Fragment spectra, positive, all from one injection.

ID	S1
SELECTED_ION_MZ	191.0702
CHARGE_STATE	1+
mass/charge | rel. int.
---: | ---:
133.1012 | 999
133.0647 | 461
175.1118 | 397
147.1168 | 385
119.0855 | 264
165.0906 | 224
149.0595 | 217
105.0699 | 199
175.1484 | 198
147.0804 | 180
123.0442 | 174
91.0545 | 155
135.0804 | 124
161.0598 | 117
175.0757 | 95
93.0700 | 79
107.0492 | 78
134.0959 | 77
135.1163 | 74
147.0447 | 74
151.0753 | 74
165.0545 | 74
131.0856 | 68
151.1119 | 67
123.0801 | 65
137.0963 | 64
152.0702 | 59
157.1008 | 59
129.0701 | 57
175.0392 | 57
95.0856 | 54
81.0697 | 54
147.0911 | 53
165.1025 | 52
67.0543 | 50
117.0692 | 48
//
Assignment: Tentative composition C11H11O3+. Much of the strong signal is not assigned to this ion. Elutes at 551 s.

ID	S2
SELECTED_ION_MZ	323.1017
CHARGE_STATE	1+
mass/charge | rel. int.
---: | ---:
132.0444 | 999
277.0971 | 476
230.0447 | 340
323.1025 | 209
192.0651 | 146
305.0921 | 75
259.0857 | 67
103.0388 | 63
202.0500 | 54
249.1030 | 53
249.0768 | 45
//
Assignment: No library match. Ranked ion formulas (unconfirmed): C18H15N2O4+, score 0.85; C10H19N4O6S+, score 0.12. Top candidate: [M+H]+ of C18H14N2O4. Assuming C18H15N2O4+: fragment formulas: 305.0921 C18H13N2O3+, 277.0971 C17H13N2O2+, 259.0857 C17H11N2O+, 249.1030 C16H13N2O+, 230.0447 C12H8NO4+, 202.0500 C11H8NO3+, 192.0651 C10H10NO3+, 132.0444 C8H6NO+, 103.0388 C4H7O3+. Precursor loses CH2O2 to 277.0971. Elutes at 542 s.

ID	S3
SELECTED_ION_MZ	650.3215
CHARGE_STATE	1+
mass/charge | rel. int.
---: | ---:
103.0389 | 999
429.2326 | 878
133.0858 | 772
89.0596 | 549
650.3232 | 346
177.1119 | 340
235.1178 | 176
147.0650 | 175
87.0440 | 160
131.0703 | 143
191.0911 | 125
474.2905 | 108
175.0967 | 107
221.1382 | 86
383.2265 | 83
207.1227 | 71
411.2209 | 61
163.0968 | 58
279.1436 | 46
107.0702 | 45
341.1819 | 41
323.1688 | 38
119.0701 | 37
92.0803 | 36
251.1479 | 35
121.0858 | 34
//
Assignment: Tentative composition C26H52NO17+. Confidence 0.51. Elutes at 541 s.
Peaks:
87.0440 C4H7O2+
89.0596 C4H9O2+
103.0389 C4H7O3+
107.0702 C4H11O3+
131.0703 C6H11O3+
133.0858 C6H13O3+
147.0650 C6H11O4+
163.0968 C7H15O4+
175.0967 C8H15O4+
177.1119 C8H17O4+
191.0911 C8H15O5+
207.1227 C9H19O5+
221.1382 C10H21O5+
235.1178 C10H19O6+
279.1436 C12H23O7+
383.2265 C17H35O9+
411.2209 C18H35O10+
429.2326 C18H37O11+
474.2905 C20H44NO11+ (loss of C6H8O6)
650.3232 precursor

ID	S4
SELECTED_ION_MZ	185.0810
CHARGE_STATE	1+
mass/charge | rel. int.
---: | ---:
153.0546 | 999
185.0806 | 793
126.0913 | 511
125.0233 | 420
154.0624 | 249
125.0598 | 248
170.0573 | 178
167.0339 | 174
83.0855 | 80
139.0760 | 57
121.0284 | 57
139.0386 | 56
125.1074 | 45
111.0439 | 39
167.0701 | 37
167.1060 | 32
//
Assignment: C9H13O4+; most likely C9H12O4 as [M+H]+. No structure assigned. Confidence 0.90. Elutes at 542 s.
Structure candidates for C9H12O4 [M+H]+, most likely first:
0.19 3,4,5-Trimethoxyphenol, COc1cc(O)cc(OC)c1OC
0.08 2,4,5-trimethoxyphenol, COc1cc(OC)c(OC)cc1O
0.06 2,3,5-trimethoxyphenol, COc1cc(O)c(OC)c(OC)c1
0.04 2,4,6-Trimethoxyphenol, COc1cc(OC)c(O)c(OC)c1
0.63 other
Peaks:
83.0855 C6H11+ (loss of C3H2O4)
121.0284 C7H5O2+ (loss of C2H8O2)
125.0233 C6H5O3+ (loss of C3H8O)
125.0598 C7H9O2+ (loss of C2H4O2)
139.0386 C7H7O3+ (loss of C2H6O)
139.0760 C8H11O2+ (loss of CH2O2)
153.0546 C8H9O3+ (loss of CH4O)
154.0624 C8H10O3+•
170.0573 C8H10O4+•
185.0806 precursor

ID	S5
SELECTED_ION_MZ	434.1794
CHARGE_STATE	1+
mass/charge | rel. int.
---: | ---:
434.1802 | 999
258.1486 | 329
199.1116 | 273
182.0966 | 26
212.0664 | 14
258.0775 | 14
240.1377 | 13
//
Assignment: Tentative composition C22H28NO8+. Confidence 0.60. Elutes at 541 s.
Peaks:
182.0966 C13H12N+
199.1116 C14H15O+
240.1377 C16H18NO+ (loss of C6H10O7)
258.1486 C16H20NO2+ (loss of C6H8O6)
434.1802 precursor

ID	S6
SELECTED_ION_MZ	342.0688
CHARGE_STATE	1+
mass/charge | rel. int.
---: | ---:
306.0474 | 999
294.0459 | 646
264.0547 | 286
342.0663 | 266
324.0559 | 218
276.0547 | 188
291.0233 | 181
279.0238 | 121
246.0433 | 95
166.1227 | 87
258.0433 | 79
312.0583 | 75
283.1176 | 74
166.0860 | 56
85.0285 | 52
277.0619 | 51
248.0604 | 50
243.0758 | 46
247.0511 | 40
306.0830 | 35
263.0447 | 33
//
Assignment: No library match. No formula scored well. Precursor loses 2 H2O to 306.0474. Low-mass fragments fit 85.0285 C4H5O2+. Elutes at 548 s.

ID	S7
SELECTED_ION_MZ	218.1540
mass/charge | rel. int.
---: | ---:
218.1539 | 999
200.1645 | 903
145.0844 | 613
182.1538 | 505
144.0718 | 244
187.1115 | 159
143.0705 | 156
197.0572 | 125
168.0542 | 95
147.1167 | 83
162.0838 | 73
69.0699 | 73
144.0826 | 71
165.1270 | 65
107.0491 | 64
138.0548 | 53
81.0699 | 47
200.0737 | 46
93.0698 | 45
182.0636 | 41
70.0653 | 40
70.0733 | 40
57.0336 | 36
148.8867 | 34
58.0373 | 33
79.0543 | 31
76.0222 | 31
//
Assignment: Tentative composition C14H20NO+. This ion alone may not settle the call. Elutes at 540 s.

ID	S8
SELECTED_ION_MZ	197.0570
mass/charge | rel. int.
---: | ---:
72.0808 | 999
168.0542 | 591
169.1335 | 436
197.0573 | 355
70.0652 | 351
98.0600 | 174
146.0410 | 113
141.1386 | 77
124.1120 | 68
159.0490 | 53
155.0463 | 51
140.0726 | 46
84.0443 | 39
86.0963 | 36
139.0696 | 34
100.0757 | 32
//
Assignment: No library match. No formula scored well. Low-mass fragments fit 98.0600 C5H8NO+, 70.0652 C4H8N+. Possible markers: 70.0652 (proline immonium). Elutes at 540 s.

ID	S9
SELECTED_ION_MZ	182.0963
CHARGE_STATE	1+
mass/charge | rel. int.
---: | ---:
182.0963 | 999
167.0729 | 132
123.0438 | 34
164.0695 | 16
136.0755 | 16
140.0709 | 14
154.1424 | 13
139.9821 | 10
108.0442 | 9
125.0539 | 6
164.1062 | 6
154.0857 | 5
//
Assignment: C13H12N+; most likely C13H11N as [M+H]+. No structure assigned. Confidence 0.90. Elutes at 546 s.
Peaks:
167.0729 C12H9N+•
182.0963 precursor

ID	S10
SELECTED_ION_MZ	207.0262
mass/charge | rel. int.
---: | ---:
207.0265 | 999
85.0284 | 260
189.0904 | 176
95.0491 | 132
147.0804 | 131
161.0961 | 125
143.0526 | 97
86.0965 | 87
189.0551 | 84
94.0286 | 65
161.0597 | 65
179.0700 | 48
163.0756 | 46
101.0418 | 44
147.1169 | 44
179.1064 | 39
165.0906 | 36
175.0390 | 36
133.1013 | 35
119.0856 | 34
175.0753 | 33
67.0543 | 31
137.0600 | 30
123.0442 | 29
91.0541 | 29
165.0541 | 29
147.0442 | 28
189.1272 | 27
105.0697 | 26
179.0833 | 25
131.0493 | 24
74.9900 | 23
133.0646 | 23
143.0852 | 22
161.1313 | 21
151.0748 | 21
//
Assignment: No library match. No formula scored well. Low-mass fragments fit 123.0442 C7H7O2+, 95.0491 C6H7O+, 85.0284 C4H5O2+, 67.0543 C5H7+. Elutes at 545 s.

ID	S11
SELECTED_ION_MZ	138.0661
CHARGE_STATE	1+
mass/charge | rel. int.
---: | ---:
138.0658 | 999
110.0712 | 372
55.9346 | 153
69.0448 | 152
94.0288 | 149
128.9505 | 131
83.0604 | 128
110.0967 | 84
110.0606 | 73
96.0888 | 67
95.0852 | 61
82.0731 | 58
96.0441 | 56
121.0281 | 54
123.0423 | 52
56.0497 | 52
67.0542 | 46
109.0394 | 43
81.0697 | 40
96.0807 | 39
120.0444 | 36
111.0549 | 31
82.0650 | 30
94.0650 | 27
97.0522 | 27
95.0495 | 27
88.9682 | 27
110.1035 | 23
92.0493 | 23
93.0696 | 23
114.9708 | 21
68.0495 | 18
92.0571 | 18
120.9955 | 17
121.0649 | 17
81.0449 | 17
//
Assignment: C6H8N3O+; most likely C6H7N3O as [M+H]+. No structure assigned. Confidence 0.84. Elutes at 540 s.
Peaks:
56.0497 C3H6N+ (loss of C3H2N2O)
67.0542 C5H7+ (loss of CHN3O)
68.0495 C4H6N+ (loss of C2H2N2O)
69.0448 C3H5N2+ (loss of C3H3NO)
81.0449 C4H5N2+ (loss of C2H3NO)
82.0650 C5H8N+ (loss of CN2O)
83.0604 C4H7N2+ (loss of C2HNO)
94.0288 C5H4NO+ (loss of CH4N2)
96.0441 C5H6NO+ (loss of CH2N2)
109.0394 C5H5N2O+ (loss of CH3N)
110.0712 C5H8N3+ (loss of CO)
111.0549 C5H7N2O+ (loss of HCN)
123.0423 C5H5N3O+•
138.0658 precursor

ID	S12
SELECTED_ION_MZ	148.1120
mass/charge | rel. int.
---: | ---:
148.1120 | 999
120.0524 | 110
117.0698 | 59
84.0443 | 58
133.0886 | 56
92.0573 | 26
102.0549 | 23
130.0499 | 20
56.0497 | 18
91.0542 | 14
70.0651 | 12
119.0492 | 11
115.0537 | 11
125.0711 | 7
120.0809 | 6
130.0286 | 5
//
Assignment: Composition C10H14N+; not identified further. Elutes at 547 s.

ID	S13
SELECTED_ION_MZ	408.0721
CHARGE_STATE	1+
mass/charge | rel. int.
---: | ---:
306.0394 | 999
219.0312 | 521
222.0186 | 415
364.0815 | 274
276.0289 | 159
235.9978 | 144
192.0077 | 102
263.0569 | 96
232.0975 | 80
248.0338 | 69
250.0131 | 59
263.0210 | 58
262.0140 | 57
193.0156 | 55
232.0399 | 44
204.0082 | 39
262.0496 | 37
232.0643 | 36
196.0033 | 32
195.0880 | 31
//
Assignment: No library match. Ranked ion formulas (unconfirmed): C21H14NO8+, score 0.13. Precursor loses CO2 to 364.0815. Elutes at 539 s.

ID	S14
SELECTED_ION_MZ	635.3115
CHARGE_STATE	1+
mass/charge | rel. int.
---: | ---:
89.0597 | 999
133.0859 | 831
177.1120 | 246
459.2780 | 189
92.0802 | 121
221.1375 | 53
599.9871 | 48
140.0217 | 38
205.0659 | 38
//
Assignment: C26H51O17+; most likely C26H50O17 as [M+H]+. No structure assigned. Confidence 0.79. Elutes at 548 s.
Structure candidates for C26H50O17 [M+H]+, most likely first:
0.10 O=C(O)C1OC(OCCOCCOCCOCCOCCOCCOCCOCCOCCOCCO)C(O)C(O)C1O (in silico)
0.03 O=CC(O)C(O)C(O)C(O)C(=O)OCCOCCOCCOCCOCCOCCOCCOCCOCCOCCO (in silico)
0.87 other
Peaks:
89.0597 C4H9O2+
133.0859 C6H13O3+
177.1120 C8H17O4+
221.1375 C10H21O5+

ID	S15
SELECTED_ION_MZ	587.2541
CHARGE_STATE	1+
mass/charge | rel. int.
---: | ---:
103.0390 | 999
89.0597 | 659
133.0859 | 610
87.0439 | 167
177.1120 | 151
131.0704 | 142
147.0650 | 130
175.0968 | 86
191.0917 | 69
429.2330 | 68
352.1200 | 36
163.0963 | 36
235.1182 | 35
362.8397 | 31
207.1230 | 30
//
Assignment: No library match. Ranked ion formulas (unconfirmed): C24H43O16+, score 0.86. Top candidate: [M+H]+ of C24H42O16. Assuming C24H43O16+: assigned ions: 429.2330 C18H37O11+, 191.0917 C8H15O5+, 177.1120 C8H17O4+, 175.0968 C8H15O4+, 147.0650 C6H11O4+, 133.0859 C6H13O3+, 131.0704 C6H11O3+, 103.0390 C4H7O3+, 89.0597 C4H9O2+, 87.0439 C4H7O2+. Elutes at 540 s.

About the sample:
Species: Homo sapiens
Preparation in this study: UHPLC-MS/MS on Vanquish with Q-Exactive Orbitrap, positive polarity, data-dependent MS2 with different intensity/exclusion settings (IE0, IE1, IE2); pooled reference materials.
Treatment: nonsmokers
Method: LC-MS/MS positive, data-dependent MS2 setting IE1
Material: urine
Data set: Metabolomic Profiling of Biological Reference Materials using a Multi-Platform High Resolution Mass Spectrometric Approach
